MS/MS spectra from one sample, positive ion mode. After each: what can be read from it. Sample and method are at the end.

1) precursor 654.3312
637.3041 999 C33H51O8P2+
638.3053 483
581.2395 120 C29H43O8P2+
488.4844 57
582.2438 53
525.1765 45 C25H35O8P2+
574.3739 43
556.4161 43
639.3203 40
640.3066 36
648.3051 35
308.2676 35
512.4807 30
Likely formula C33H50O8P2 ([M+NH4]+, ion C33H54NO8P2+). This scan alone may not settle the call. Estimated probability 0.70. tR 7.1 min.
Structure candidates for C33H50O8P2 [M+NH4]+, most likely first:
  CC(C)(C)c1ccc(OP2(=O)OCC3(CO2)COP(=O)(Oc2ccc(C(C)(C)C)cc2C(C)(C)C)OC3)c(C(C)(C)C)c1 (29%)
  something else (71%)

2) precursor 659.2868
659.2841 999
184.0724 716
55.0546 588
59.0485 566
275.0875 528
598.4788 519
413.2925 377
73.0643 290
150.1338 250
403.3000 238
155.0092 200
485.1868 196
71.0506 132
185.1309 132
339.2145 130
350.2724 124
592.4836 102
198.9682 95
Low-mass fragments fit 59.0485 C3H7O+, 55.0546 C4H7+. tR 7.1 min.

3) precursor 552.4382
552.4381 999 C29H63NO6P+ precursor
104.1066 937 C5H14NO+
184.0694 129
105.1110 123
204.0847 108
326.2209 70
73.0270 63
89.0592 51
133.0836 44
124.9988 39 C2H6O4P+
535.2345 38
424.3213 38
134.0435 37
57.0333 36
A weak lead: LPC O-21:0, C29H62NO6P, [M+H]+. This scan alone may not settle the call. Estimated probability 0.64. tR 7.2 min.

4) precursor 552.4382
104.1073 999 C5H14NO+
86.0963 203 C5H12N+
184.0739 185
60.0802 79 C3H10N+
125.0012 68
185.0775 56
105.1103 41
72.0884 41
166.0599 35
139.0586 32
A weak lead: LPC O-21:0, C29H62NO6P, [M+H]+. Estimated probability 0.67. tR 7.1 min.

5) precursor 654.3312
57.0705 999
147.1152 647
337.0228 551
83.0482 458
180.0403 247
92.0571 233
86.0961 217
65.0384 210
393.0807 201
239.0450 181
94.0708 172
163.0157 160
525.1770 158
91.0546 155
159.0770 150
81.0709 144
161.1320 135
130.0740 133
Low-mass fragments fit 161.1320 C12H17+, 91.0546 C7H7+, 86.0961 C5H12N+, 65.0384 C5H5+, 57.0705 C4H9+. Commonly read as 91.0546 (benzyl or tropylium), though other structures fit. tR 7.1 min.

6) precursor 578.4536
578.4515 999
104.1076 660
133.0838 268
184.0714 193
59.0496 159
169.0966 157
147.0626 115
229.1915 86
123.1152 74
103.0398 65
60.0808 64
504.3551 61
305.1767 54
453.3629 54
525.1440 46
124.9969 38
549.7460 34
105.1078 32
Best ion formula, uncertain: C31H65NO6P+. This scan alone may not settle the call. tR 7.1 min.

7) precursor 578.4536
104.1071 999 C5H14NO+
125.0001 763 C2H6O4P+
86.0968 612 C5H12N+
60.0806 367 C3H10N+
184.0721 346
58.0727 268
185.0781 218
55.0541 208 C4H7+
57.0710 200
56.0486 165 C3H6N+
190.1576 163 C13H20N+
337.0191 156
203.0293 138
97.0997 116
71.0740 92
208.1198 92
71.0873 80
73.0285 77 C3H5O2+
Best ion formula, uncertain: C31H65NO6P+. Estimated probability 0.83. tR 7.1 min.

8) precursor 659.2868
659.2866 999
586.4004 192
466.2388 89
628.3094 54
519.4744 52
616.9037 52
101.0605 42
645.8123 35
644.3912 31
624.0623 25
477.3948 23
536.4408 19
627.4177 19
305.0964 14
Best ion formula, uncertain: C33H50NaO8P2+. Another ion of the same compound would help confirm this. tR 7.1 min.

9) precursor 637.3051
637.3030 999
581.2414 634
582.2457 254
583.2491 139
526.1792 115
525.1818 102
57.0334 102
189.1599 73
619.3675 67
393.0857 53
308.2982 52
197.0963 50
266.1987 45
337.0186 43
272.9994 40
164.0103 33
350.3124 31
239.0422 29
Best ion formula, uncertain: C23H46N6NaO13+. This scan alone may not settle the call. tR 7.1 min.

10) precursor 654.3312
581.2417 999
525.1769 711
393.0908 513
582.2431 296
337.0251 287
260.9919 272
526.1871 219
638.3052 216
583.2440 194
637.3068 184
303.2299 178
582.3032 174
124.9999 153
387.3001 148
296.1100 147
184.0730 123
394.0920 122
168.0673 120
Best ion formula, uncertain: C23H49N7NaO13+. Another ion of the same compound would help confirm this. tR 7.1 min.

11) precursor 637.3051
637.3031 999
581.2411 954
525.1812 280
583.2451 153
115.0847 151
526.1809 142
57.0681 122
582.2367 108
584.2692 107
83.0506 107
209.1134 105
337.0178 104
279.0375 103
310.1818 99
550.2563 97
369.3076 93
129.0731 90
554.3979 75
Best ion formula, uncertain: C23H46N6NaO13+. This scan alone may not settle the call. tR 7.2 min.

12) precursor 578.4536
578.4540 999 C31H65NO6P+ precursor
104.1062 550 C5H14NO+
105.1112 150
97.0644 89 C6H9O+
459.3317 75
55.0542 60 C4H7+
184.0722 60
196.0762 43
89.0586 43
69.0325 43 C4H5O+
519.3711 40
103.0368 34
124.9973 34
105.0211 24
574.3480 20
463.2439 17
Best ion formula, uncertain: C31H65NO6P+. Estimated probability 0.61. tR 7.2 min.

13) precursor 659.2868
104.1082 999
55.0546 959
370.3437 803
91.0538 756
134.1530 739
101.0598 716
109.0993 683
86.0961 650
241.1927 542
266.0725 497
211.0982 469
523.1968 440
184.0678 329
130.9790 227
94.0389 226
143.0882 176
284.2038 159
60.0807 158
Low-mass fragments fit 101.0598 C5H9O2+, 94.0389 C4H4N3+, 91.0538 C7H7+, 86.0961 C5H12N+, 60.0807 C3H10N+, 55.0546 C4H7+. Commonly read as 91.0538 (benzyl or tropylium), 86.0961 (leucine or isoleucine immonium), though other structures fit. tR 7.1 min.

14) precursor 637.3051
57.0695 999 C4H9+
525.1788 636
527.1864 501
337.0249 494
393.0825 473
581.2438 425
147.1171 354 C11H15+
526.1830 300
81.0677 254
211.0482 221
394.0883 215
109.0608 213 C2H9N2O3+
133.0839 210
69.0701 206 C5H9+
352.1742 206 C16H27NNaO6+
307.1104 205
582.2469 203
83.0489 202 C5H7O+
Best ion formula, uncertain: C23H46N6NaO13+. This scan alone may not settle the call. Estimated probability 0.74. tR 7.2 min.

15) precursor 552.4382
552.4376 999 C29H63NO6P+ precursor
104.1069 995 C5H14NO+
184.0721 111
177.1118 87
299.1603 61 C12H28O6P+
105.1082 61
283.2624 47 C18H35O2+
533.2993 34
185.0771 33
87.0434 33
A weak lead: LPC O-21:0, C29H62NO6P, [M+H]+. Estimated probability 0.64. tR 7.1 min.

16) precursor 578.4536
184.0730 999
104.1065 933 C5H14NO+
105.1098 129
86.0958 111 C5H12N+
59.0493 93 C3H7O+
125.0001 86 C2H6O4P+
55.0540 86 C4H7+
163.0142 80 C5H8O4P+
561.4519 79
447.2951 72
130.0491 56 C5H8NO3+
89.0586 45
525.1762 34
147.1151 33
199.0363 32
61.0843 32
487.3586 30
A weak lead: LPC O-23:1, C31H64NO6P, [M+H]+. Estimated probability 0.54. tR 7.2 min.

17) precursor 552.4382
552.4378 999 C29H63NO6P+ precursor
104.1067 942 C5H14NO+
184.0730 172
105.1106 133
265.2125 65
284.1750 41
487.1080 34
134.0428 29
A weak lead: LPC O-21:0, C29H62NO6P, [M+H]+. Estimated probability 0.59. tR 7.1 min.

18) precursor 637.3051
337.0222 999
581.2414 837
57.0700 687 C4H9+
525.1784 554
582.2480 536
147.1147 451
338.0236 449
393.0869 360
526.1843 320
236.1660 207
163.0157 192
469.1166 185
393.0399 174 C10H14N2NaO13+
100.0467 154
184.0731 152
123.1180 137
532.1895 130
83.0512 116
Best ion formula, uncertain: C23H46N6NaO13+. This scan alone may not settle the call. Estimated probability 0.64. tR 7.1 min.

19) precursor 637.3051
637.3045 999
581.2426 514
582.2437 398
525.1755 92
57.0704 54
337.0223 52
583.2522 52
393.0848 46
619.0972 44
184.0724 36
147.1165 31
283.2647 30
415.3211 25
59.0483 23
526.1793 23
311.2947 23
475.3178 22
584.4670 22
Neutral losses: C4H8 to 581.2426. Low-mass fragments fit 147.1165 C11H15+, 57.0704 C4H9+. tR 7.1 min.

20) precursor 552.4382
104.1063 999 C5H14NO+
184.0736 323
60.0807 226 C3H10N+
125.0000 156 C2H6O4P+
105.1115 128
89.0599 108
86.0970 100 C5H12N+
80.0560 78
70.0643 67 C4H8N+
240.1032 53
70.0727 52
57.0716 48
166.0638 41
139.0580 41
A weak lead: LPC O-21:0, C29H62NO6P, [M+H]+. Estimated probability 0.66. tR 7.2 min.

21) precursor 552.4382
104.1063 999 C5H14NO+
184.0724 221
86.0963 131 C5H12N+
60.0809 56 C3H10N+
87.0986 44
105.1114 40
124.9996 39
166.0634 38
83.0846 38
57.0709 36
149.0647 35
113.1313 33
73.0276 33
A weak lead: LPC O-21:0, C29H62NO6P, [M+H]+. Estimated probability 0.66. tR 7.1 min.

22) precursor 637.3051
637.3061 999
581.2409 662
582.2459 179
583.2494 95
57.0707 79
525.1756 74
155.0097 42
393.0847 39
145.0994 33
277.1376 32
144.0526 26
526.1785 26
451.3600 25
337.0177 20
Neutral losses: C4H8 to 581.2409. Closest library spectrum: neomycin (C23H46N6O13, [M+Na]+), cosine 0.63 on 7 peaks; too weak to name it. tR 7.1 min.

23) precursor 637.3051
337.0232 999 C11H15O8P2+
581.2391 933 C29H43O8P2+
393.0858 603 C15H23O8P2+
57.0702 539 C4H9+
525.1776 473 C25H35O8P2+
469.1154 394 C21H27O8P2+
526.1819 369
147.1163 332 C11H15+
394.0871 208
83.0479 192
133.1006 180 C10H13+
583.2541 147 C29H45O8P2+
155.0099 146 C3H8O5P+
527.1882 124
163.0143 123 C5H8O4P+
582.2504 113 C29H44O8P2+•
351.1686 96 C12H33O7P2+
187.0172 94
Best ion formula, uncertain: C33H51O8P2+. Estimated probability 0.80. tR 7.1 min.

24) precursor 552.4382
104.1068 999 C5H14NO+
552.4379 946 C29H63NO6P+ precursor
184.0747 133
105.1091 128
473.1981 71
60.0802 64 C3H10N+
383.2612 45
89.0620 44
103.0609 44
411.3808 41 C26H51O3+
308.1695 35
177.1116 34
534.4133 32
A weak lead: LPC O-21:0, C29H62NO6P, [M+H]+. This scan alone may not settle the call. Estimated probability 0.64. tR 7.1 min.

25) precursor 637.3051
57.0702 999 C4H9+
83.0487 352 C5H7O+
337.0223 199
147.1159 154 C11H15+
151.0144 103
163.0142 85
239.0444 70 C13H7N2O3+
58.0739 64
175.0131 64
181.0241 62 C7H5N2O4+
71.0841 58
117.0684 54
141.0701 47 C11H9+
260.9854 44
118.9197 41
227.0458 40
119.0842 34
123.1189 34
Tentatively Neomycin, NCC1OC(OC2C(CO)OC(OC3C(O)C(N)CC(N)C3OC3OC(CN)C(O)C(O)C3N)C2O)C(N)C(O)C1O or a related isomer (C23H46N6O13, [M+Na]+). This scan alone may not settle the call. Estimated probability 0.51. tR 7.1 min.
Structure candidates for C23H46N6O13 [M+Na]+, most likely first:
  Neomycin, NCC1OC(OC2C(CO)OC(OC3C(O)C(N)CC(N)C3OC3OC(CN)C(O)C(O)C3N)C2O)C(N)C(O)C1O (51%)
  NCC1OC(OC2C(CO)OC(OC3C(O)C(N)CC(N)C3OC3OC(CN)C(O)C(O)C3N)C2O)C(N)(O)CC1O (4%)
  something else (45%)

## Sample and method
Organism: Tunicata
MS platform: 6545 Q-TOF LC/MS
Preparation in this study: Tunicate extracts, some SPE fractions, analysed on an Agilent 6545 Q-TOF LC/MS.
Method: Agilent 6545 Q-TOF LC/MS
Material: tunicate
Dataset: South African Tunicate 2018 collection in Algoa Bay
